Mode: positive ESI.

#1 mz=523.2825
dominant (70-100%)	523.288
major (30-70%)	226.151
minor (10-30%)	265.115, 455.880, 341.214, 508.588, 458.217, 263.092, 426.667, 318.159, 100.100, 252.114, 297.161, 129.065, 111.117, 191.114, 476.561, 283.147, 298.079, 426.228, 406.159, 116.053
Fragments with one fitting formula: 111.117 C8H15+. No confident formula. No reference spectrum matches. RT 118 s.

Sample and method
Species: Homo sapiens
Acquired on: maXis
This injection: material: skin swab, upper back; clinical group: healthy; time: Week 4; method: reverse phase C18, positive ESI, Maxis Impact II
Dataset: Lululemon clothes study
